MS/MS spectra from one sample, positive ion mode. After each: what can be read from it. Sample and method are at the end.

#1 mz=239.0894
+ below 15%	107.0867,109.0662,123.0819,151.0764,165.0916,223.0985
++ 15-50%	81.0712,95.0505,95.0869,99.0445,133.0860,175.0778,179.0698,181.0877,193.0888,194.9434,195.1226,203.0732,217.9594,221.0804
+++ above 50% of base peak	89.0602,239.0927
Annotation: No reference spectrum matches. No formula scored well. By mass alone: 133.0860 C6H13O3+, 99.0445 C5H7O2+, 89.0602 C4H9O2+. Possible markers: 133.0860 (polyethylene glycol unit), 89.0602 (polyethylene glycol unit). Elutes at 85 s.

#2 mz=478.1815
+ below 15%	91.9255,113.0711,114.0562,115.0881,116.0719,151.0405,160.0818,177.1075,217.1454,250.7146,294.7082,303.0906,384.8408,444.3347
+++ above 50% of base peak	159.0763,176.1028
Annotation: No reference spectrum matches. No formula scored well. By mass alone: 159.0763 C6H11N2O3+, 113.0711 C5H9N2O+. Elutes at 85 s.

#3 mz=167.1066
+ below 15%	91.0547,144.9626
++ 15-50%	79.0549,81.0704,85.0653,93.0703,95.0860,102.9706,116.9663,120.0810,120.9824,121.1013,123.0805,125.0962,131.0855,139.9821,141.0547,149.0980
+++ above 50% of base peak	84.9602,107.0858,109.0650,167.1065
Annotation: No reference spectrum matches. No formula scored well. Losses from the precursor: 2 H2O to 131.0855, C2H2O to 125.0962, CH2O2 to 121.1013, C2H4O2 to 107.0858. By mass alone: 123.0805 C8H11O+, 109.0650 C7H9O+, 107.0858 C8H11+. Elutes at 87 s.

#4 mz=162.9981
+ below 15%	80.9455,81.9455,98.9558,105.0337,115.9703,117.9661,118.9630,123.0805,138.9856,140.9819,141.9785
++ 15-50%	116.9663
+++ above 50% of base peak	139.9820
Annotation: Reads as inorganic or metal-containing ion. Elutes at 85 s.

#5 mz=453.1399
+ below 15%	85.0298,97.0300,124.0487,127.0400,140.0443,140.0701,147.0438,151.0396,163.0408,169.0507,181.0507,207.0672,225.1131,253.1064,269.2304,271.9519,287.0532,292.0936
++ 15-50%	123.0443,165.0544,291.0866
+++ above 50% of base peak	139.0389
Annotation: Fragment formulas: 291.0866 C15H15O6+, 165.0544 C9H9O3+, 147.0438 C9H7O2+, 139.0389 C7H7O3+, 123.0443 C7H7O2+. [M+H]+ of C21H24O11; a weak lead is Catechin 7-O-glucopyranoside, OCC1OC(Oc2cc(O)c3c(c2)OC(c2ccc(O)c(O)c2)C(O)C3)C(O)C(O)C1O or something close to it. Class: Flavonoids. Elutes at 89 s.
Ranked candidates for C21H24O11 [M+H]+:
  Catechin 7-O-glucopyranoside, OCC1OC(Oc2cc(O)c3c(c2)OC(c2ccc(O)c(O)c2)C(O)C3)C(O)C(O)C1O: 50%
  Catechin-5-O-glucoside, OCC1OC(Oc2cc(O)cc3c2CC(O)C(c2ccc(O)c(O)c2)O3)C(O)C(O)C1O: 17%
  Catechin 4'-O-glucopyranoside, OCC1OC(Oc2ccc(C3Oc4cc(O)cc(O)c4CC3O)cc2O)C(O)C(O)C1O: 7%
  Catechin 3'-glucoside, OCC1OC(Oc2cc(C3Oc4cc(O)cc(O)c4CC3O)ccc2O)C(O)C(O)C1O: 5%
  something else: 21%

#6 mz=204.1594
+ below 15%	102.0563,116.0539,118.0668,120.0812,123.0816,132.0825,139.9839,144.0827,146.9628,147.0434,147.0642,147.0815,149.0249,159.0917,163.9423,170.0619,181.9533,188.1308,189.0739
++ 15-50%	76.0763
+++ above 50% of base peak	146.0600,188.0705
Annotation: Best ion formula, uncertain: C10H22NO3+. The call may need more than this one scan. Much of the strong signal is not assigned to this ion. Elutes at 88 s.

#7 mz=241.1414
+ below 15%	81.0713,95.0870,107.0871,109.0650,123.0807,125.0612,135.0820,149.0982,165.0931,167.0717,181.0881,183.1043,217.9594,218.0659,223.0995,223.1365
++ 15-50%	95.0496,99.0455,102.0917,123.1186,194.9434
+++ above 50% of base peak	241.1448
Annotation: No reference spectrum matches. No formula scored well. By mass alone: 102.0917 C5H12NO+. Elutes at 89 s.

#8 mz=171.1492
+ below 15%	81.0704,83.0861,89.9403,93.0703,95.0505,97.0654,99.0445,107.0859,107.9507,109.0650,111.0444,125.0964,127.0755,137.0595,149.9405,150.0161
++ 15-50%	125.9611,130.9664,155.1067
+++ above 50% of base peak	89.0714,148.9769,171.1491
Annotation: Assigned ions: 89.0714 C3H9N2O+, 83.0861 C6H11+, 81.0704 C6H9+. Best ion formula, uncertain: C9H19N2O+. Much of the strong signal is not assigned to this ion. Elutes at 89 s.

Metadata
Source: Homo sapiens
Mass spectrometer: Q Exactive
Preparation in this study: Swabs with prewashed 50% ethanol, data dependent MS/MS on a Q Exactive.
Material: skin or object surface swab
Extract: 50% ethanol swab
Study: MS Group 4 Person 4.1 through 4.4
